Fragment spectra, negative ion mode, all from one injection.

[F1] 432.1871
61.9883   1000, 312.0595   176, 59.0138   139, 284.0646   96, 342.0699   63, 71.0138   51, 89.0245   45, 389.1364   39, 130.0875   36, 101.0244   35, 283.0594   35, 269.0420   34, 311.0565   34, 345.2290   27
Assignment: Best ion formula, uncertain: C19H30NO10-. Confidence 0.78. Collision energy 27.5.
Fragment ions: 59.0138 C2H3O2-; 71.0138 C3H3O2-; 89.0245 C3H5O3-

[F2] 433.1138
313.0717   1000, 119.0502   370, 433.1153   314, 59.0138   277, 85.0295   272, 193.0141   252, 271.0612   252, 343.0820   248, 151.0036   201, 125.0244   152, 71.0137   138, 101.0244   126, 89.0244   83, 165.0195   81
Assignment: Likely 8-C-Glucosylnaringenin, O=C1CC(c2ccc(O)cc2)Oc2c1c(O)cc(O)c2C1OC(CO)C(O)C(O)C1O or a close isomer (C21H22O10, [M-H]-). Confidence 0.85. Collision energy 27.5.
Fragment ions: 59.0138 C2H3O2-; 71.0137 C3H3O2-; 85.0295 C4H5O2-; 89.0244 C3H5O3-; 101.0244 C4H5O3-; 119.0502 C8H7O-; 125.0244 C6H5O3-; 165.0195 C8H5O4-; 193.0141 C9H5O5-; 271.0612 C15H11O5-; 313.0717 C17H13O6-; 343.0820 C18H15O7- loss of C3H6O3; 433.1153 precursor
Possible structures for C21H22O10 [M-H]- (probability): Hemiphloin, O=C1CC(c2ccc(O)cc2)Oc2cc(O)c(C3OC(CO)C(O)C(O)C3O)c(O)c21 (17%); 8-C-Glucosylnaringenin, O=C1CC(c2ccc(O)cc2)Oc2c1c(O)cc(O)c2C1OC(CO)C(O)C(O)C1O (13%); something else (70%)

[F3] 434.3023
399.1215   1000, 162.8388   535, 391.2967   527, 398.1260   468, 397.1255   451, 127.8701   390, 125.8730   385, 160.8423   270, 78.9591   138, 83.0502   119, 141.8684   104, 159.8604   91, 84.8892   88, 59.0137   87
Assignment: Neutral losses: HNCO to 391.2967. Fragments with one fitting formula: 83.0502 C5H7O-, 59.0137 C2H3O2-. No formula scored well. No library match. Collision energy 27.5.

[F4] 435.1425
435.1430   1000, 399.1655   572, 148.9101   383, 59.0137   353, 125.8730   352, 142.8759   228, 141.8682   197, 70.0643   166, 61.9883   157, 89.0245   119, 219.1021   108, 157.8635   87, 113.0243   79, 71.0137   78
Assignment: Neutral losses: HCl to 399.1655. Fragments with one fitting formula: 113.0243 C5H5O3-, 89.0245 C3H5O3-, 71.0137 C3H3O2-, 59.0137 C2H3O2-. Often a marker: 89.0245 (lactate); isomers are possible. No formula scored well. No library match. Collision energy 27.5.

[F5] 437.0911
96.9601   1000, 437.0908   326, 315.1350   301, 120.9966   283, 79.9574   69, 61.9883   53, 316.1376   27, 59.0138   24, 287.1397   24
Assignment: Likely formula C20H22O9S ([M-H]-, ion C20H21O9S-). Confidence 0.78. Collision energy 27.5.
Fragment ions: 96.9601 HO4S-; 120.9966 C3H5O3S-; 437.0908 precursor
Possible structures for C20H22O9S [M-H]- (probability): COc1cc(C2Oc3c(OC)cc(C=CCO)cc3C2COS(=O)(=O)O)ccc1O (in silico) (11%); COc1cc2ccc1Oc1cc(ccc1O)C(O)CC(=O)CCCC2OS(=O)(=O)O (3%); COc1cc(C2Oc3c(OC)cc(C4(O)CC4)cc3C2COS(=O)(=O)O)ccc1O (in silico) (3%); something else (83%)

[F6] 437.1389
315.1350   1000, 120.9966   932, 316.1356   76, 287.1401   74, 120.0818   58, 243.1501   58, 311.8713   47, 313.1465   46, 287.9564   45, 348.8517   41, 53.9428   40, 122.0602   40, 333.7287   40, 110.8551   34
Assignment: Best ion formula, uncertain: C20H25N2O7S-. Confidence 0.77. Collision energy 27.5.
Fragment ions: 120.0818 C8H10N-; 120.9966 C3H5O3S-; 243.1501 C15H19N2O-; 287.1401 C16H19N2O3-; 315.1350 C17H19N2O4-

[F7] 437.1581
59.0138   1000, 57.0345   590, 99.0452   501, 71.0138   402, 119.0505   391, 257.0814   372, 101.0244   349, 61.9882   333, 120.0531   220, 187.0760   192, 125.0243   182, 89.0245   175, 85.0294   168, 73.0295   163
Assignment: Fragments with one fitting formula: 125.0243 C6H5O3-, 101.0244 C4H5O3-, 99.0452 C5H7O2-, 89.0245 C3H5O3-, 85.0294 C4H5O2-, 73.0295 C3H5O2-, 71.0138 C3H3O2-, 59.0138 C2H3O2-, 57.0345 C3H5O-. Often a marker: 89.0245 (lactate); isomers are possible. No formula scored well. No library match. Collision energy 27.5.

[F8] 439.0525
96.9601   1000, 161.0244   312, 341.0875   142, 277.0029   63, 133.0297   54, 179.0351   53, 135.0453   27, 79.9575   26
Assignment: Tentative formulas, best first: C22H16ClN2O4S- 0.53. The first would be C22H17ClN2O4S as [M-H]-. Under C22H16ClN2O4S-: assigned ions: 277.0029 C12H6ClN2O4-, 179.0351 C9H7O4-, 161.0244 C9H5O3-, 133.0297 C8H5O2-, 96.9601 HO4S-. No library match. Collision energy 27.5.

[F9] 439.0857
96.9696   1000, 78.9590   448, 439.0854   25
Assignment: Best ion formula, uncertain: C12H24O15P-. Confidence 0.67. Collision energy 27.5.
Fragment ions: 78.9590 O3P-; 96.9696 H2O4P-; 439.0854 precursor

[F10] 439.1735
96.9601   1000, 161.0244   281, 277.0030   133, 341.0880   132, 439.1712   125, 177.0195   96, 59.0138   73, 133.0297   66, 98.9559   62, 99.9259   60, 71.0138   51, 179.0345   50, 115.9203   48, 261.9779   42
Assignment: Fragments with one fitting formula: 71.0138 C3H3O2-, 59.0138 C2H3O2-. Tentative formulas, best first: C21H31N2O4S2- 0.23. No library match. Collision energy 27.5.

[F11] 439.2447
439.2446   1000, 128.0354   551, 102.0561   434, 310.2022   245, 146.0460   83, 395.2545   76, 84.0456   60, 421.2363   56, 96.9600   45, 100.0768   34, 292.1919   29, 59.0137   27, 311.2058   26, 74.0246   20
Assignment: Best ion formula, uncertain: C22H35N2O7-. Confidence 0.81. Collision energy 27.5.
Fragment ions: 59.0137 C2H3O2-; 84.0456 C4H6NO-; 100.0768 C5H10NO-; 102.0561 C4H8NO2-; 128.0354 C5H6NO3-; 146.0460 C5H8NO4-; 292.1919 C17H26NO3-; 310.2022 C17H28NO4-; 395.2545 C21H35N2O5- loss of CO2; 421.2363 C22H33N2O6- loss of H2O; 439.2446 precursor

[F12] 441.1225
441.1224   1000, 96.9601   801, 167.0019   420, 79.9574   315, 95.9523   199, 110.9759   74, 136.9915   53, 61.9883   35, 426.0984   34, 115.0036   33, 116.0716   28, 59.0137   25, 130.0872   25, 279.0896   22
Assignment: Best ion formula, uncertain: C20H25O9S-. Confidence 0.51. Collision energy 27.5.
Fragment ions: 96.9601 HO4S-; 110.9759 CH3O4S-; 115.0036 C4H3O4-; 136.9915 C3H5O4S-; 167.0019 C4H7O5S-; 441.1224 precursor

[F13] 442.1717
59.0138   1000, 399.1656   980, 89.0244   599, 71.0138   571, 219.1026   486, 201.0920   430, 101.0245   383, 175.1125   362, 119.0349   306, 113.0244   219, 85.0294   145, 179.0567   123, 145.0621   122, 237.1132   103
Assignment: Best ion formula, uncertain: C20H28NO10-. Confidence 0.52. Collision energy 27.5.
Fragment ions: 59.0138 C2H3O2-; 71.0138 C3H3O2-; 85.0294 C4H5O2-; 89.0244 C3H5O3-; 101.0245 C4H5O3-; 113.0244 C5H5O3-; 119.0349 C4H7O4-; 175.1125 C12H15O-; 179.0567 C6H11O6-; 201.0920 C13H13O2-; 219.1026 C13H15O3-; 237.1132 C13H17O4-; 399.1656 C19H27O9- loss of HNCO

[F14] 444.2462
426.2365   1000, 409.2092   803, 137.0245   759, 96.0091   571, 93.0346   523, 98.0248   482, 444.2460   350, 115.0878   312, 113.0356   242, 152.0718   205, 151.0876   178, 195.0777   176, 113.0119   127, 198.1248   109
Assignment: Likely formula C19H35N5O7 ([M-H]-, ion C19H34N5O7-). Confidence 0.74. Collision energy 27.5.
Fragment ions: 93.0346 C6H5O-; 96.0091 C4H2NO2-; 98.0248 C4H4NO2-; 113.0119 C4H3NO3-•; 113.0356 C4H5N2O2-; 115.0878 C5H11N2O-; 137.0245 C7H5O3-; 151.0876 C8H11N2O-; 152.0718 C8H10NO2-; 195.0777 C9H11N2O3-; 198.1248 C9H16N3O2-; 409.2092 C19H29N4O6- loss of H2O + NH3; 426.2365 C19H32N5O6- loss of H2O; 444.2460 precursor

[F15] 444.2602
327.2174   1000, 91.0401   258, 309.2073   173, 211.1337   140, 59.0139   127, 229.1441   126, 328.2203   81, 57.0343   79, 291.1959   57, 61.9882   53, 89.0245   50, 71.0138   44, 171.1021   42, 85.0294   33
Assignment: Tentative formulas, best first: C22H38NO8- 0.87. Under C22H38NO8-: peaks explained: 327.2174 C18H31O5-, 309.2073 C18H29O4-, 229.1441 C12H21O4-, 211.1337 C12H19O3-, 171.1021 C9H15O3-, 91.0401 C3H7O3-, 89.0245 C3H5O3-, 71.0138 C3H3O2-, 59.0139 C2H3O2-, 57.0343 C3H5O-. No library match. Collision energy 27.5.

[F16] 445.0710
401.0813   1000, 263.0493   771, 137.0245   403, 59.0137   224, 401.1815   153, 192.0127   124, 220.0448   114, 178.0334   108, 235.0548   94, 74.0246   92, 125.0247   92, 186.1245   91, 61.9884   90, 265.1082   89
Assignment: Neutral losses: CO2 to 401.0813. Tentative formulas, best first: C20H17N2O8S- 0.76. The first would be C20H18N2O8S as [M-H]-. Under C20H17N2O8S-: fragments: 401.0813 C19H17N2O6S-, 263.0493 C12H11N2O3S-, 220.0448 C11H10NO2S-, 192.0127 C9H6NO2S-, 178.0334 C9H8NOS-, 137.0245 C7H5O3-, 125.0247 C6H5O3-, 74.0246 C2H4NO2-, 59.0137 C2H3O2-. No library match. Collision energy 27.5.

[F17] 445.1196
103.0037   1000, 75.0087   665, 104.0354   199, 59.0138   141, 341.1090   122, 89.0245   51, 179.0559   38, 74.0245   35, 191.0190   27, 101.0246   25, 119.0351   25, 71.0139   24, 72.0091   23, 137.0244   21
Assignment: Fragments with one fitting formula: 104.0354 C3H6NO3-, 103.0037 C3H3O4-, 89.0245 C3H5O3-, 75.0087 C2H3O3-, 59.0138 C2H3O2-. No formula scored well. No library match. Collision energy 27.5.

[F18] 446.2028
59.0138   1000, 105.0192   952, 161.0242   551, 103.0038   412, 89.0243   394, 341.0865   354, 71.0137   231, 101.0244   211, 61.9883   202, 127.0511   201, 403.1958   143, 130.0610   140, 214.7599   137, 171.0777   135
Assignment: Best ion formula, uncertain: C20H32NO10-. This spectrum alone may not be enough to confirm it. Confidence 0.67. Collision energy 27.5.
Fragment ions: 59.0138 C2H3O2-; 71.0137 C3H3O2-; 89.0243 C3H5O3-; 101.0244 C4H5O3-; 103.0038 C3H3O4-; 105.0192 C3H5O4-; 161.0242 C9H5O3-

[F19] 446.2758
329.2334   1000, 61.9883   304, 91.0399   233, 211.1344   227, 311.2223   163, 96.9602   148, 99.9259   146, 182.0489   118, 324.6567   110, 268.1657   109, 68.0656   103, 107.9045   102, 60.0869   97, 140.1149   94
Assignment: Tentative formulas, best first: C22H40NO8- 0.75. Under C22H40NO8-: peaks explained: 329.2334 C18H33O5-, 311.2223 C18H31O4-, 211.1344 C12H19O3-, 91.0399 C3H7O3-. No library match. Collision energy 27.5.

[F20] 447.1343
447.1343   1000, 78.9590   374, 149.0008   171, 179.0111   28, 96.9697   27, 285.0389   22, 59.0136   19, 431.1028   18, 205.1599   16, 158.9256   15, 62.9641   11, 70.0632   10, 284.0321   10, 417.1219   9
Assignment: Best ion formula, uncertain: C19H29O8P2-. Confidence 0.57. Collision energy 27.5.
Fragment ions: 59.0136 C2H3O2-; 78.9590 O3P-; 96.9697 H2O4P-; 149.0008 C4H6O4P-; 179.0111 C5H8O5P-; 205.1599 C14H21O-; 431.1028 C18H25O8P2- loss of CH4; 447.1343 precursor
Possible structures for C19H30O8P2 [M-H]- (probability): CC(C)(C)c1ccc(OP2(=O)OCC3(COP(=O)(O)OC3)CO2)c(C(C)(C)C)c1 (47%); something else (53%)

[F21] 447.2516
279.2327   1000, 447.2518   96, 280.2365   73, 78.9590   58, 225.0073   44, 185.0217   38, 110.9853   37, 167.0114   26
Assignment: Tentatively CCCCCC=CCC=CCCCCCCCC(=O)OCC(O)COP(=O)(O)OC or a related isomer (C22H41O7P, [M-H]-). Confidence 0.55. Collision energy 27.5.
Fragment ions: 78.9590 O3P-; 279.2327 C18H31O2-; 447.2518 precursor
Possible structures for C22H41O7P [M-H]- (probability): CCCCCC=CCC=CCCCCCCCC(=O)OCC(O)COP(=O)(O)OC (55%); CCCCCC=CCC=CCCCCCCCC(=O)OC(CO)COP(=O)(O)OC (in silico) (6%); something else (39%)

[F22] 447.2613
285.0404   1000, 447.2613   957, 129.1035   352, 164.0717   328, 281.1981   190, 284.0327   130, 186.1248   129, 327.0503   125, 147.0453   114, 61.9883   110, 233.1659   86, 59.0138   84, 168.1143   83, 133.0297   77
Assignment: Best ion formula, uncertain: C23H35N4O5-. Collision energy 27.5.

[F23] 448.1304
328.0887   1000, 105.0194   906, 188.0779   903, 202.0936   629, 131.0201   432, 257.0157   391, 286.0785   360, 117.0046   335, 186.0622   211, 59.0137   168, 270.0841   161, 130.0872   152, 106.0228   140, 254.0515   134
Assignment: Neutral losses: C6H10O5 to 286.0785. Fragments with one fitting formula: 130.0872 C6H12NO2-, 105.0194 C3H5O4-, 59.0137 C2H3O2-. No formula scored well. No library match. Collision energy 27.5.

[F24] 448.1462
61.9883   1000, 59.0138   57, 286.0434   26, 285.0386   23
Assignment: Fragments with one fitting formula: 59.0138 C2H3O2-. Tentative formulas, best first: C21H27N3O4PS- 0.08. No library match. Collision energy 27.5.

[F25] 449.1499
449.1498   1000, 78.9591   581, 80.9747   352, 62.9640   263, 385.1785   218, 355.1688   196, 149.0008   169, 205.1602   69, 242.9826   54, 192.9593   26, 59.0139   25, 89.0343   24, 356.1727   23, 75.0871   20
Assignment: Likely formula C19H32O8P2 ([M-H]-, ion C19H31O8P2-). Confidence 0.71. Collision energy 27.5.
Fragment ions: 59.0139 C2H3O2-; 78.9591 O3P-; 80.9747 H2O3P-; 149.0008 C4H6O4P-; 205.1602 C14H21O-; 242.9826 C5H9O7P2-; 355.1688 C18H28O5P- loss of CH3O3P; 449.1498 precursor

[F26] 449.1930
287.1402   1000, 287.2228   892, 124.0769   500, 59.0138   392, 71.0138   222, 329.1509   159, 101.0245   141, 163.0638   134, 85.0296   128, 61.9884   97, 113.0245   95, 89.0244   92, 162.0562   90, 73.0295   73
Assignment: Likely formula C22H30N2O8 ([M-H]-, ion C22H29N2O8-). Confidence 0.84. Collision energy 27.5.
Fragment ions: 59.0138 C2H3O2-; 71.0138 C3H3O2-; 73.0295 C3H5O2-; 85.0296 C4H5O2-; 89.0244 C3H5O3-; 101.0245 C4H5O3-; 113.0245 C5H5O3-; 124.0769 C7H10NO-; 162.0562 C9H8NO2-; 163.0638 C9H9NO2-•; 287.1402 C16H19N2O3-; 329.1509 C18H21N2O4-

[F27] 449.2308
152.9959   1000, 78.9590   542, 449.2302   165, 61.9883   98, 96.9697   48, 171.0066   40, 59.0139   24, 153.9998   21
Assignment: A weak lead: LPA 18:2;O, C21H39O8P, [M-H]-. Confidence 0.93. Collision energy 27.5.
Fragment ions: 78.9590 O3P-; 96.9697 H2O4P-; 152.9959 C3H6O5P-; 171.0066 C3H8O6P-; 449.2302 precursor

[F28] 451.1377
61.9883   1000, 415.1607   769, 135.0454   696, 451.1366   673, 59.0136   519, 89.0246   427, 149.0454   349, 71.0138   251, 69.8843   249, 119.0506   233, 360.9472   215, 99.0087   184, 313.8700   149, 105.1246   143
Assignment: Neutral losses: HCl to 415.1607. Fragments with one fitting formula: 99.0087 C4H3O3-, 89.0246 C3H5O3-, 71.0138 C3H3O2-, 59.0136 C2H3O2-. Often a marker: 89.0246 (lactate); isomers are possible. No formula scored well. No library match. Collision energy 27.5.

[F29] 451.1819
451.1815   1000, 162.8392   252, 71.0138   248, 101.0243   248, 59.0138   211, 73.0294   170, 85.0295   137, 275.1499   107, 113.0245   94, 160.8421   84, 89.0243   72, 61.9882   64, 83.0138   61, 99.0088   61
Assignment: The ion is C19H31O12-. Confidence 0.99. Collision energy 27.5.
Fragment ions: 59.0138 C2H3O2-; 71.0138 C3H3O2-; 73.0294 C3H5O2-; 83.0138 C4H3O2-; 85.0295 C4H5O2-; 89.0243 C3H5O3-; 99.0088 C4H3O3-; 101.0243 C4H5O3-; 113.0245 C5H5O3-; 275.1499 C13H23O6-; 451.1815 precursor

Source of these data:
Source given for the study: Pinellia ternata
Mass spectrometer: Q Exactive
Project: Reference metabolome of Pinellia ternata, several tissues, redundant spectra removed
